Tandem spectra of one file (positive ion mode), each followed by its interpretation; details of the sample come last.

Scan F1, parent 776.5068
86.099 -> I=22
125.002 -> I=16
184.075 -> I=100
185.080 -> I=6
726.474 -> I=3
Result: Best ion formula, uncertain: C40H75NO11P+. Likely class: Glycerophospholipids. tR 3.7 min.
Possible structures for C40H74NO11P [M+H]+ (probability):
CCCCCCCCCCCCCC(=O)OCC(COP(=O)([O-])OCC[N+](C)(C)C)OC(=O)CC=CCC1C(O)CC(O)C1C=CC(O)CCCCC: 0.07
CCCCCCCCCCCCCC(=O)OC(COC(=O)CC=CCC1C(O)CC(O)C1C=CC(O)CCCCC)COP(=O)([O-])OCC[N+](C)(C)C: 0.05
other: 0.88

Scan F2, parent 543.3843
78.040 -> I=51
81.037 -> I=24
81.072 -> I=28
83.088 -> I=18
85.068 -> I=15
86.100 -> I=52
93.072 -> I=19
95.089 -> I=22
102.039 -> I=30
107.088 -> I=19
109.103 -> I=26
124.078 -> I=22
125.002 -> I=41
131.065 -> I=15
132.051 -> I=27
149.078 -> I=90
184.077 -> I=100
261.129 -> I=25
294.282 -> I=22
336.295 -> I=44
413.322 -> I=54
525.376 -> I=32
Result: The ion is C29H55N2O5S+. This scan alone may not settle the call. tR 4.0 min.

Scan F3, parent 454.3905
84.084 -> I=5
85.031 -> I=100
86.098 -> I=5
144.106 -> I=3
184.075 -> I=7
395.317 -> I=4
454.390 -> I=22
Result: The ion is C27H52NO4+. This scan alone may not settle the call. Much of the strong signal is not assigned to this ion. tR 3.8 min.

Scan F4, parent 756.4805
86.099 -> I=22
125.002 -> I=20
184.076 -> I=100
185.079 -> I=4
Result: Likely the lipid PS 34:4 (C40H70NO10P, [M+H]+). tR 3.8 min.

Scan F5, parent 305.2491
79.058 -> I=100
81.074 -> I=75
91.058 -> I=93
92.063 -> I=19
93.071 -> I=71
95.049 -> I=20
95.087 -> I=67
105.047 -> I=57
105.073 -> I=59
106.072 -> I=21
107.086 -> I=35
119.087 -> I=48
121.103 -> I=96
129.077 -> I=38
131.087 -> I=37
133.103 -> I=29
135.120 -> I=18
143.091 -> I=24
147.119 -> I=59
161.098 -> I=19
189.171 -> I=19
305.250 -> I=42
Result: The ion is C20H33O2+. Much of the strong signal is not assigned to this ion. tR 3.9 min.

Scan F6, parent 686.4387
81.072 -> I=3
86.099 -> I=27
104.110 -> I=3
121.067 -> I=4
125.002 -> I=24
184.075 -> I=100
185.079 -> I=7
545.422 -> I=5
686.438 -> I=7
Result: Best ion formula, uncertain: C36H65NO9P+. Likely class: Glycerophospholipids. tR 4.1 min.
Peak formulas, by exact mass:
545.422: C34H57O5+
686.438: C36H65NO9P+ (precursor)

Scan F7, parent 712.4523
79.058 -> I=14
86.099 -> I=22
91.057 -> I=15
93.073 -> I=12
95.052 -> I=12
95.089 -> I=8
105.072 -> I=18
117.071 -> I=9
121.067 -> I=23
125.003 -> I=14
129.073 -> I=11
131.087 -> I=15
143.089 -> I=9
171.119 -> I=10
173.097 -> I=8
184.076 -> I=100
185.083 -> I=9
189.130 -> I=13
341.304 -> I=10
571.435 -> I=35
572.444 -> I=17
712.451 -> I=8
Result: Best ion formula, uncertain: C38H67NO9P+. tR 4.2 min.
Peak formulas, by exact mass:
117.071: C9H9+
131.087: C10H11+
171.119: C13H15+
173.097: C12H13O+
341.304: C21H41O3+
571.435: C36H59O5+
572.444: C32H63NO5P+
712.451: C38H67NO9P+ (precursor)

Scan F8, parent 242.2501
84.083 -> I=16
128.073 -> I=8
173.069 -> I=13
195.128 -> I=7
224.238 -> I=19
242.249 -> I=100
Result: Best ion formula, uncertain: C15H32NO+. This scan alone may not settle the call. tR 4.1 min.

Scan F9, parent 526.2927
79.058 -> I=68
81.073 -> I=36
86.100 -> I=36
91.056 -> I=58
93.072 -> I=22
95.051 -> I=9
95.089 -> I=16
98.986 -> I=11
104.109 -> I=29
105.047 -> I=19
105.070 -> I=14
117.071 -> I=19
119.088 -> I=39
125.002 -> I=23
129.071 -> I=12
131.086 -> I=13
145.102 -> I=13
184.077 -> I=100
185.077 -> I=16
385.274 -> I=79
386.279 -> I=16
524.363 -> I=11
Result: Best ion formula, uncertain: C27H45NO7P+. tR 4.0 min.
Peak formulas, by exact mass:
95.051: C6H7O+
104.109: C5H14NO+
105.070: C8H9+
117.071: C9H9+
129.071: C10H9+
131.086: C10H11+
145.102: C11H13+
385.274: C25H37O3+

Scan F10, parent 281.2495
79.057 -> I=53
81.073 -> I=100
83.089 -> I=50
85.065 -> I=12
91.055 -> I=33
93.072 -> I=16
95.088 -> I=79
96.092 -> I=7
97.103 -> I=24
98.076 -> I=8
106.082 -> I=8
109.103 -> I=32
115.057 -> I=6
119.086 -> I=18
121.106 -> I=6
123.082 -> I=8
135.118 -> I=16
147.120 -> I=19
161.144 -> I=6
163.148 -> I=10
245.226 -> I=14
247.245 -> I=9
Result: The ion is C18H33O2+. This scan alone may not settle the call. Much of the strong signal is not assigned to this ion. tR 3.9 min.

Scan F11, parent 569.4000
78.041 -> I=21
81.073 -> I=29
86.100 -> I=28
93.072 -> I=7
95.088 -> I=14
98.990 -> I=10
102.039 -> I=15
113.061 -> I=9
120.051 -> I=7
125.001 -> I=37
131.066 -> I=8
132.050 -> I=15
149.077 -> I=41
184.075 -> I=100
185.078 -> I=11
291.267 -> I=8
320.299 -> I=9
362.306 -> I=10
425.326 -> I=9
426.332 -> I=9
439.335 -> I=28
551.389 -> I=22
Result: Precursor loses H2O to 551.389. Fragments with one fitting formula: 113.061 C6H9O2+, 93.072 C7H9+. tR 4.1 min.

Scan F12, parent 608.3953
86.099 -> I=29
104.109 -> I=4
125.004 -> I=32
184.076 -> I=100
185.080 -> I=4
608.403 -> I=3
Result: Tentatively the lipid PC 22:1;O (C30H58NO9P, [M+H]+). tR 4.2 min.

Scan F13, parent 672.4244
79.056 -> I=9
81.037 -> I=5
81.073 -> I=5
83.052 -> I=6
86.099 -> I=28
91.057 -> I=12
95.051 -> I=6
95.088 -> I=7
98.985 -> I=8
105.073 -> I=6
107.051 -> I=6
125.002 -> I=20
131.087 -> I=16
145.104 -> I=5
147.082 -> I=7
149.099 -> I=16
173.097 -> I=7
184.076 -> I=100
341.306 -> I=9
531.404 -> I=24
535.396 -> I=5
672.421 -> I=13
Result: Best ion formula, uncertain: C35H63NO9P+. Likely class: Glycerophospholipids. tR 3.9 min.
Peak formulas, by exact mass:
79.056: C6H7+
95.051: C6H7O+
98.985: H4O4P+
107.051: C7H7O+
131.087: C10H11+
147.082: C10H11O+
173.097: C12H13O+
341.306: C21H41O3+
531.404: C33H55O5+
672.421: C35H63NO9P+ (precursor)

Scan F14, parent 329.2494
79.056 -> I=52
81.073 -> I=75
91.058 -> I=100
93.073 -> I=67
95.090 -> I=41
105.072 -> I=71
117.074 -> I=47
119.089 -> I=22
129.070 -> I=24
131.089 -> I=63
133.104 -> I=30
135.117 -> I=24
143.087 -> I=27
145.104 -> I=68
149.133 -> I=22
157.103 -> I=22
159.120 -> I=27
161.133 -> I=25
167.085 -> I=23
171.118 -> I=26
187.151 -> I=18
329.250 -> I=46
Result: The ion is C22H33O2+. This scan alone may not settle the call. Much of the strong signal is not assigned to this ion. tR 3.9 min.

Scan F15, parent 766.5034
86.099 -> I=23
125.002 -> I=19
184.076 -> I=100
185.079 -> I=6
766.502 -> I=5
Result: Tentatively the lipid PC 34:6;O (C42H72NO9P, [M+H]+). tR 4.1 min.

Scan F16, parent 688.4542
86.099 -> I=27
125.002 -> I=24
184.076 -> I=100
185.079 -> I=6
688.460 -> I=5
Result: Best ion formula, uncertain: C36H67NO9P+. Likely class: Glycerophospholipids. tR 3.7 min.

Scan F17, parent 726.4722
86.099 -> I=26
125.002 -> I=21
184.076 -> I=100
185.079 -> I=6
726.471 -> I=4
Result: Formula candidates: C39H69NO9P+ 0.10. tR 3.8 min.

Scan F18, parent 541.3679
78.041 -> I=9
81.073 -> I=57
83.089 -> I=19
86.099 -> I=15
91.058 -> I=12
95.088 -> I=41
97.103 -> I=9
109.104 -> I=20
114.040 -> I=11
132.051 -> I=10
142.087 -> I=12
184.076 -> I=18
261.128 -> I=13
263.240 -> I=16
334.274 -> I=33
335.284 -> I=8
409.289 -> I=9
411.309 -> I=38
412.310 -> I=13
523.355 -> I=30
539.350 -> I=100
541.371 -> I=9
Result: Ion C29H53N2O5S+, likely [M+H]+ of C29H52N2O5S; structure open. tR 3.9 min.

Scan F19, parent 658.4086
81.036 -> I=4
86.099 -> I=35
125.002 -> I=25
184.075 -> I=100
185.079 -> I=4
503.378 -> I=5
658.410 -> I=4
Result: Best ion formula, uncertain: C32H62NNaO9P+. This ion alone may not settle the call. tR 3.7 min.
Peak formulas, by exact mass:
503.378: C31H51O5+
658.410: C32H62NNaO9P+ (precursor)

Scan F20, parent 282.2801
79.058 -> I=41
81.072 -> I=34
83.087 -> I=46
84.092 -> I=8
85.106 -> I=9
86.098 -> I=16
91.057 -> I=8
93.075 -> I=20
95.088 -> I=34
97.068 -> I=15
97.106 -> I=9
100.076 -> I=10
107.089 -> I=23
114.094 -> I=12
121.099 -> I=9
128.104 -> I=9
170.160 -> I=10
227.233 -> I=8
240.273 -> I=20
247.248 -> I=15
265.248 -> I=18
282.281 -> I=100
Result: The ion is C18H36NO+. Much of the strong signal is not assigned to this ion. tR 3.8 min.

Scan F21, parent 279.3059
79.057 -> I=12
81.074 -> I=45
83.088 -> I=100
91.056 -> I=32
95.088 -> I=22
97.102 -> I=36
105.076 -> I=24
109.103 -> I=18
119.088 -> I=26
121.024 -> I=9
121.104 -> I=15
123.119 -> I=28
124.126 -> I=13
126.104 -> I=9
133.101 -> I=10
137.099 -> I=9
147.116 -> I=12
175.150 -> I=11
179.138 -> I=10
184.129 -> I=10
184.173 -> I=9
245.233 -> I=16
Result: Fragments with one fitting formula: 97.102 C7H13+. tR 3.9 min.

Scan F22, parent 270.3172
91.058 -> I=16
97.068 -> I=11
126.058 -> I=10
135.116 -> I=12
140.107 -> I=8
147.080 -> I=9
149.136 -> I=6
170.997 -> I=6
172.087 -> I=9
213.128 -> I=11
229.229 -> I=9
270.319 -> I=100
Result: Best ion formula, uncertain: C18H40N+. This scan alone may not settle the call. tR 3.7 min.

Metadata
Source: Mus musculus
Acquired on: maXis
Health: chronic Trypanosoma cruzi infection (Chagas disease)
Material: heart tissue
Study: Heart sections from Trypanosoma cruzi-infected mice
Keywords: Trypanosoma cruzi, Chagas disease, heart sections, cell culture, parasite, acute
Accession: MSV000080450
